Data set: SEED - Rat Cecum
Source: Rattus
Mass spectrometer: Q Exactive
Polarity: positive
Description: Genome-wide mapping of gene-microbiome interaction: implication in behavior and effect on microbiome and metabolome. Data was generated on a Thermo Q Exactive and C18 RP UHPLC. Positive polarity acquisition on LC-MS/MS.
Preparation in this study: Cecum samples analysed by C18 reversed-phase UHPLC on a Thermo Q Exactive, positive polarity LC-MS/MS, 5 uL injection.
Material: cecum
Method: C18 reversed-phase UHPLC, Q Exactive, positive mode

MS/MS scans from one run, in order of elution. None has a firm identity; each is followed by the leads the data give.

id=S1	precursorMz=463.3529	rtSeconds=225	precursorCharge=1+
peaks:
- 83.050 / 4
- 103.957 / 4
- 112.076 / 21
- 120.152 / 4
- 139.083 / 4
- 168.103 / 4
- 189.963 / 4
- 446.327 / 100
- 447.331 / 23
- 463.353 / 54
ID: Ion formula probably C27H47N2O4+.
Peak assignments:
463.353: C27H47N2O4+ (precursor)
446.327: C27H44NO4+ (NH3 lost)
112.076: C6H10NO+

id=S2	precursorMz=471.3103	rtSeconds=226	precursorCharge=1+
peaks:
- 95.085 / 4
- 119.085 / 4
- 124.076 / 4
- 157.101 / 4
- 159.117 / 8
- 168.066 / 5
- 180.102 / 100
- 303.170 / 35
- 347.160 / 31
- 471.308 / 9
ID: Ion formula probably C29H43O5+. Another ion of the same compound would help confirm this. Some main peaks are unassigned, so the spectrum may be mixed.

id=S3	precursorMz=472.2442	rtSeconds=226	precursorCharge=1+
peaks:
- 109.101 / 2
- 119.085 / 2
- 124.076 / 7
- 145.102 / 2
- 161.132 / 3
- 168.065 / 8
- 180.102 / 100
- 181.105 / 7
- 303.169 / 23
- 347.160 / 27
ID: Fragments with one fitting formula: 168.065 C8H10NO3+, 124.076 C7H10NO+. Tentative formulas, best first: C25H34N3O6+ (89% of fragment height). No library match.

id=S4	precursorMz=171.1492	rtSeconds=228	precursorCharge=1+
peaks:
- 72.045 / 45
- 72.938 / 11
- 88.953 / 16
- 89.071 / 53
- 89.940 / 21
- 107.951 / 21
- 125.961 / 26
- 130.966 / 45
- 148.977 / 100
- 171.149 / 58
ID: Ion formula probably C9H19N2O+. Some main peaks are unassigned, so the spectrum may be mixed.

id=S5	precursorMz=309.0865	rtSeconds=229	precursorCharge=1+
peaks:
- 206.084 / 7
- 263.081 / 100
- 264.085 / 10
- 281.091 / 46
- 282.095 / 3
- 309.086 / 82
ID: [M+H]+ of C17H12N2O4, probably Flazin, O=C(O)c1cc2c([nH]c3ccccc32)c(-c2ccc(CO)o2)n1.
Candidates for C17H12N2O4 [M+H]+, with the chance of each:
Flazin, O=C(O)c1cc2c([nH]c3ccccc32)c(-c2ccc(CO)o2)n1: 0.75
none of these: 0.25
Peak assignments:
309.086: C17H13N2O4+ (precursor)
281.091: C16H13N2O3+ (CO lost)
263.081: C16H11N2O2+ (CH2O2 lost)

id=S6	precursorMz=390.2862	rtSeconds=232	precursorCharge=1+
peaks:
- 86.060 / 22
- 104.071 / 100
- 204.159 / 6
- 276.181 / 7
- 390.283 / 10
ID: Fragments with one fitting formula: 104.071 C4H10NO2+, 86.060 C4H8NO+. Tentative formulas, best first: C20H40NO6+ (85% of fragment height). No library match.

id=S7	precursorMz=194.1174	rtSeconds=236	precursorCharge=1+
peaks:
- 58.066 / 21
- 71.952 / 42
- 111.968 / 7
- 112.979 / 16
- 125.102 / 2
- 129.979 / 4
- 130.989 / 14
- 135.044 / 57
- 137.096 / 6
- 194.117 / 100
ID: C11H16NO2+; most likely C11H16NO2 as [M]+. No structure assigned.

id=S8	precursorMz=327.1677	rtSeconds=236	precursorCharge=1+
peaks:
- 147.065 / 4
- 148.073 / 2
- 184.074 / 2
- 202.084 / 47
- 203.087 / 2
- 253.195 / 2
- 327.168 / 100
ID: Ion formula probably C17H24N2NaO3+.
Peak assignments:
327.168: C17H24N2NaO3+ (precursor)
202.084: C10H13NNaO2+
184.074: C10H11NNaO+
148.073: C7H11NNaO+

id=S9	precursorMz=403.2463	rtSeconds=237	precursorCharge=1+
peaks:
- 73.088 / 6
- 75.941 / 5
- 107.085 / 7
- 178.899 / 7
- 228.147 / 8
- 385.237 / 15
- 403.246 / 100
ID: Composition C24H35O5+; not identified further. This scan alone may not settle the call.

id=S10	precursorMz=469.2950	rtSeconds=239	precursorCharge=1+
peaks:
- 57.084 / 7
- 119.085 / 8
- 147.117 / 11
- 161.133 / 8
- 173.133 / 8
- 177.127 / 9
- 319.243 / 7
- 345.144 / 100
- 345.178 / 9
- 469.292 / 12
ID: Fragments with one fitting formula: 173.133 C13H17+, 161.133 C12H17+, 147.117 C11H15+, 119.085 C9H11+. No confident formula. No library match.

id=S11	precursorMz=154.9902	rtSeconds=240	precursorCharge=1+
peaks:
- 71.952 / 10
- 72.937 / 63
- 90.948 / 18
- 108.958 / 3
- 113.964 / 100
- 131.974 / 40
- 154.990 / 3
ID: Likely inorganic or metal-containing ion.

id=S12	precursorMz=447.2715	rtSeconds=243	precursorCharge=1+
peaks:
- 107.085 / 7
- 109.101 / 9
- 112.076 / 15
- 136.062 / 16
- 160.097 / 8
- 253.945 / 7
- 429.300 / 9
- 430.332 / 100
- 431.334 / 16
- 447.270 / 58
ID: Ion formula probably C24H40NaO6+. This scan alone may not settle the call. Some main peaks are unassigned, so the spectrum may be mixed.

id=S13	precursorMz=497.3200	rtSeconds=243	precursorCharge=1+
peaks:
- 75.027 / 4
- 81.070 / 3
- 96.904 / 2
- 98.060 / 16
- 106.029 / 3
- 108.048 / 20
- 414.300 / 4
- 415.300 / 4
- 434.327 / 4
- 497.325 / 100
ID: Fragments with one fitting formula: 98.060 C5H8NO+, 81.070 C6H9+. No confident formula. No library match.

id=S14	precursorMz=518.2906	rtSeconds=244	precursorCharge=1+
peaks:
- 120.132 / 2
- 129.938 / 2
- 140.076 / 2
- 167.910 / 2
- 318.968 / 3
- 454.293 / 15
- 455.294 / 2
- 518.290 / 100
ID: Ion formula probably C27H45NNaO5S+.
Peak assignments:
518.290: C27H45NNaO5S+ (precursor)
454.293: C26H41NNaO4+ (CH4OS lost)

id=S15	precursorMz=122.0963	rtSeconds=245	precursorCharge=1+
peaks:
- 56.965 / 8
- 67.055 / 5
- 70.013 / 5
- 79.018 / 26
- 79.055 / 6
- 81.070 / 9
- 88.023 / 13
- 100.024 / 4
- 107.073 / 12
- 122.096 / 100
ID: Composition C8H12N+; not identified further.

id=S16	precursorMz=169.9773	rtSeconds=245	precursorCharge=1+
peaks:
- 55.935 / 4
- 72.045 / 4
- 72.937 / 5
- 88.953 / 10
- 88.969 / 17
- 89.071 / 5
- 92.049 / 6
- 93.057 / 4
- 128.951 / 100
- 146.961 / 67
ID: Likely inorganic or metal-containing ion.

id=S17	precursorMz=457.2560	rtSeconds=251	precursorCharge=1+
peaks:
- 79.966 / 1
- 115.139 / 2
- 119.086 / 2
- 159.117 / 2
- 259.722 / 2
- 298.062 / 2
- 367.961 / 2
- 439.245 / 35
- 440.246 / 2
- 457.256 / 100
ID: Composition C25H38NaO6+; not identified further. This scan alone may not settle the call.
Peak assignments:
457.256: C25H38NaO6+ (precursor)
439.245: C25H36NaO5+ (H2O lost)
159.117: C12H15+
119.086: C9H11+

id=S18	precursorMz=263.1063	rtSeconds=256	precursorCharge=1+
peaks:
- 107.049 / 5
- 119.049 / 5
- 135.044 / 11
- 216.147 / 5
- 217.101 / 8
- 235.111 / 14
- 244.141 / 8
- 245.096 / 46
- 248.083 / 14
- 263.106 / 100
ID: C18H15O2+; most likely C18H14O2 as [M+H]+. No structure assigned.
Peak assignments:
263.106: C18H15O2+ (precursor)
248.083: C17H12O2+•
245.096: C18H13O+ (H2O lost)
235.111: C17H15O+ (CO lost)
217.101: C17H13+ (CH2O2 lost)
135.044: C8H7O2+
119.049: C8H7O+
107.049: C7H7O+

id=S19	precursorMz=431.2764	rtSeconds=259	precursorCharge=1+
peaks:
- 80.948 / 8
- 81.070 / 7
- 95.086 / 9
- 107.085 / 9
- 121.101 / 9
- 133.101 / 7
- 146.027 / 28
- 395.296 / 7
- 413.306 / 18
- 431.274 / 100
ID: Fragments with one fitting formula: 133.101 C10H13+, 121.101 C9H13+, 107.085 C8H11+, 95.086 C7H11+, 81.070 C6H9+. No confident formula. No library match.

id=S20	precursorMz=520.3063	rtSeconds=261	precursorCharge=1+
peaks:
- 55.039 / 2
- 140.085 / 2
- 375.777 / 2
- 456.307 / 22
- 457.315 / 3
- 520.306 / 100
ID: Ion formula probably C27H47NNaO5S+. This scan alone may not settle the call.
Peak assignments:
520.306: C27H47NNaO5S+ (precursor)
457.315: C26H44NNaO4+•
456.307: C26H43NNaO4+ (CH4OS lost)

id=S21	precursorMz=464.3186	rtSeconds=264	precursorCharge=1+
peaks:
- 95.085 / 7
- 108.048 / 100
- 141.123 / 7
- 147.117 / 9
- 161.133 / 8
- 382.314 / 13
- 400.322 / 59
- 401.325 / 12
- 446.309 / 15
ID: Ion formula probably C27H46NO3S+.
Candidates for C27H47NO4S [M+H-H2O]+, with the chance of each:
CC(CCC(=O)NCCS(C)=O)C1CCC2C3C(O)CC4CC(O)CCC4(C)C3CCC12C: 0.17
CC(CCC(=O)NCCS(C)=O)C1CCC2C3CC(O)C4CC(O)CCC4(C)C3CCC12C (in silico): 0.12
none of these: 0.71
Peak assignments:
446.309: C27H44NO2S+ (H2O lost)
400.322: C26H42NO2+ (CH4OS lost)
382.314: C23H44NOS+ (C4H2O2 lost)
161.133: C12H17+
147.117: C11H15+
108.048: C3H10NOS+
95.085: C7H11+

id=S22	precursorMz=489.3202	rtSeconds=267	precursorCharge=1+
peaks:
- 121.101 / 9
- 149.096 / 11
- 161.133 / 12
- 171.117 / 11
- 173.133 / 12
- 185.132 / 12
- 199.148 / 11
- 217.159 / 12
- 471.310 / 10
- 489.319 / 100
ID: Ion formula probably C29H45O6+.
Candidates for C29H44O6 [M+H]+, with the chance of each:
CC12CCC3C(C)(CCC(O)C3(C)C(=O)O)C1CCC1C2=CC(=O)C2C(C)(CO)C(O)CCC12C: 0.10
CC(=O)OC1CCC2(C)C(CCC3C2CC(=O)C2(C)C3CC3OC(O)(C4CC(C)CO4)C(C)C32)C1: 0.03
none of these: 0.87
Peak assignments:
489.319: C29H45O6+ (precursor)
471.310: C29H43O5+ (H2O lost)
217.159: C15H21O+
199.148: C15H19+
185.132: C14H17+
173.133: C13H17+
171.117: C13H15+
161.133: C12H17+
149.096: C10H13O+
121.101: C9H13+

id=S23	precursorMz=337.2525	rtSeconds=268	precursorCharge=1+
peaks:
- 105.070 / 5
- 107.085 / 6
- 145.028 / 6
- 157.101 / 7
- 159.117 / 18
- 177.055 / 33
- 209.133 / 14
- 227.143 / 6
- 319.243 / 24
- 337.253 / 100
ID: Composition C24H33O+; not identified further. This scan alone may not settle the call.
Candidates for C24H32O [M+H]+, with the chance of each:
CCCCCC1=CC2C3OC(c4ccccc43)C2C(CCCCC)=C1: 0.07
CCCCCC1=CC=C(CCCCC)C2C3OC(c4ccccc43)C12: 0.05
none of these: 0.88
Peak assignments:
337.253: C24H33O+ (precursor)
319.243: C24H31+ (H2O lost)
227.143: C16H19O+
209.133: C16H17+
159.117: C12H15+
157.101: C12H13+
107.085: C8H11+
105.070: C8H9+

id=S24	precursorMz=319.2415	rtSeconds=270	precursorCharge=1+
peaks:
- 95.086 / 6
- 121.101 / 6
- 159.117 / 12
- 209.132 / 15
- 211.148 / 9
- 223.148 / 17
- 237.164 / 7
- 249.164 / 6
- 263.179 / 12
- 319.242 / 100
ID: Ion formula probably C24H31+.
Peak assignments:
319.242: C24H31+ (precursor)
263.179: C20H23+ (C4H8 lost)
249.164: C19H21+ (C5H10 lost)
237.164: C18H21+ (C6H10 lost)
223.148: C17H19+ (C7H12 lost)
211.148: C16H19+
209.132: C16H17+
159.117: C12H15+
121.101: C9H13+
95.086: C7H11+

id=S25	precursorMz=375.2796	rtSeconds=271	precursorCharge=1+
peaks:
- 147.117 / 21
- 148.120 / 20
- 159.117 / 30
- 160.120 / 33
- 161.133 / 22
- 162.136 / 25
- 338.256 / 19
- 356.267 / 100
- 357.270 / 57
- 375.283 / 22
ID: Precursor loses H2O to 357.270. Fragments with one fitting formula: 159.117 C12H15+, 147.117 C11H15+. No confident formula. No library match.

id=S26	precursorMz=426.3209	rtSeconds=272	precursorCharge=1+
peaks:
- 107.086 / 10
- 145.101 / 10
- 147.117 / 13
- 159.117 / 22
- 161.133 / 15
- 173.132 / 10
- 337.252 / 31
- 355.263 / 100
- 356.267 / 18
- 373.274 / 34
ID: [M+NH4]+ of C24H40O5, probably Muricholic acid, CC(CCC(=O)O)C1CCC2C3C(O)C(O)C4CC(O)CCC4(C)C3CCC12C. Likely class: Steroids and steroid derivatives.
Candidates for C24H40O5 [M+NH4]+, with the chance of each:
Muricholic acid, CC(CCC(=O)O)C1CCC2C3C(O)C(O)C4CC(O)CCC4(C)C3CCC12C: 0.73
CC(CCC(=O)O)C1CCC2C3C(O)CC4CC(O)CCC4(C)C3C(O)CC12C: 0.05
none of these: 0.22
Peak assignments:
373.274: C24H37O3+ (2 H2O + NH3 lost)
355.263: C24H35O2+ (H9NO3 lost)
337.252: C24H33O+ (H11NO4 lost)
173.132: C13H17+
161.133: C12H17+
159.117: C12H15+
147.117: C11H15+
145.101: C11H13+
107.086: C8H11+

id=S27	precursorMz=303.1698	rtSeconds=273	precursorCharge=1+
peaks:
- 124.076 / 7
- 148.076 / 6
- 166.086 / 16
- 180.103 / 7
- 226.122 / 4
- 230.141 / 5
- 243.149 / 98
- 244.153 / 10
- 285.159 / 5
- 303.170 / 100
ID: [M+H]+ of C17H22N2O3; a weak lead is CCC1=C(C)C(=O)NC1=Cc1[nH]c(C)c(CCC(=O)O)c1C or something close to it. Likely class: Tetrapyrroles and derivatives.
Candidates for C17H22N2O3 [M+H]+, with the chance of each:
CCC1=C(C)C(=O)NC1=Cc1[nH]c(C)c(CCC(=O)O)c1C: 0.29
CCC1=C(CC)C(=Cc2[nH]cc(CCC(=O)O)c2C)NC1=O: 0.05
CCC1=C(C)C(=O)NC1=Cc1cc(C)c(CCCC(=O)O)[nH]1: 0.04
none of these: 0.62
Peak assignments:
303.170: C17H23N2O3+ (precursor)
285.159: C17H21N2O2+ (H2O lost)
243.149: C15H19N2O+ (C2H4O2 lost)
226.122: C15H16NO+ (C2H7NO2 lost)
180.103: C10H14NO2+
166.086: C9H12NO2+
148.076: C9H10NO+
124.076: C7H10NO+

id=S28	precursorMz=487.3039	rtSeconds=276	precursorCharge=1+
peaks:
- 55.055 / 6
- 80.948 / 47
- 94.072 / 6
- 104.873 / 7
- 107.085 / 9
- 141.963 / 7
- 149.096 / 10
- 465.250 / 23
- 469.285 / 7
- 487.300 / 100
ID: Fragments with one fitting formula: 149.096 C10H13O+, 107.085 C8H11+, 55.055 C4H7+. No confident formula. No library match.

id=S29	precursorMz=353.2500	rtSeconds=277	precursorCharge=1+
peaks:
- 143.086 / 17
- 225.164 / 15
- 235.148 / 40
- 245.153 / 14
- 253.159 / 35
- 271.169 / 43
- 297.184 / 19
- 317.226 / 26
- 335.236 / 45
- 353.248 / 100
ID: Ion formula probably C24H33O2+.
Peak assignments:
353.248: C24H33O2+ (precursor)
335.236: C24H31O+ (H2O lost)
317.226: C24H29+ (2 H2O lost)
297.184: C20H25O2+ (C4H8 lost)
271.169: C18H23O2+ (C6H10 lost)
253.159: C18H21O+
245.153: C16H21O2+
235.148: C18H19+
225.164: C17H21+
143.086: C11H11+

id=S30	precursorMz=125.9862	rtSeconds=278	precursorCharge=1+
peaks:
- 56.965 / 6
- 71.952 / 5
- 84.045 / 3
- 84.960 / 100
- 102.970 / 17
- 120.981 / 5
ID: Likely calcium adduct ion: CaC3H4NO2+.

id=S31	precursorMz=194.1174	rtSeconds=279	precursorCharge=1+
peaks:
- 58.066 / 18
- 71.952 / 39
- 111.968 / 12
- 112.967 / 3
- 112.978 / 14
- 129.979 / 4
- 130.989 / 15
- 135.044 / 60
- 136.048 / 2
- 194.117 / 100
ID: C11H16NO2+; most likely C11H16NO2 as [M]+. No structure assigned.

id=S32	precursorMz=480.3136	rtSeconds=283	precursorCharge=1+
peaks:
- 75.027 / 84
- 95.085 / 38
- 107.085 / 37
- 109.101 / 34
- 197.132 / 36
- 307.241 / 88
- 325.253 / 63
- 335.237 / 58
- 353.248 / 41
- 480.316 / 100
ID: C27H46NO4S+; most likely C27H45NO4S as [M+H]+. No structure assigned. Likely class: Steroids and steroid derivatives.
Candidates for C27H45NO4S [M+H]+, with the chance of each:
CSCCNC(=O)C=CC(C)C1CCC2C3C(O)C(O)C4CC(O)CCC4(C)C3CCC12C (in silico): 0.11
CSCCNC(=O)CC=C(C)C1CCC2C3C(O)CC4CC(O)CCC4(C)C3CC(O)C12C (in silico): 0.04
none of these: 0.85
Peak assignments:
480.316: C27H46NO4S+ (precursor)
353.248: C24H33O2+
335.237: C24H31O+
325.253: C23H33O+
197.132: C15H17+
109.101: C8H13+
107.085: C8H11+
95.085: C7H11+
75.027: C3H7S+

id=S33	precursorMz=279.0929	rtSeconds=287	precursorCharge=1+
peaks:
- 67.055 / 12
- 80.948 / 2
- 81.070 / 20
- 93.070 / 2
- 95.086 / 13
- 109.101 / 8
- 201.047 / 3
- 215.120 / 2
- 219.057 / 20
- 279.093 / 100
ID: Composition C18H16OP+; not identified further.

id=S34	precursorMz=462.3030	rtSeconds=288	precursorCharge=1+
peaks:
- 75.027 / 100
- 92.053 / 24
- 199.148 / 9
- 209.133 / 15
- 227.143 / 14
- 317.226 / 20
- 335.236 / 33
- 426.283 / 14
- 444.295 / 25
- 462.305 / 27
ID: [M+H-H2O]+ of C27H45NO4S; best candidate, uncertain: CSCCNC(=O)CCC(C)C1CCC2C3C(=O)CC4CC(O)CCC4(C)C3CC(O)C12C.
Candidates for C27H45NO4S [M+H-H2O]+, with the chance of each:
CSCCNC(=O)CCC(C)C1CCC2C3C(=O)CC4CC(O)CCC4(C)C3CC(O)C12C: 0.57
none of these: 0.43
Peak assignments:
462.305: C27H44NO3S+ (precursor)
444.295: C27H42NO2S+ (H2O lost)
426.283: C27H40NOS+ (2 H2O lost)
335.236: C24H31O+
317.226: C24H29+
227.143: C16H19O+
209.133: C16H17+
199.148: C15H19+
92.053: C3H10NS+
75.027: C3H7S+
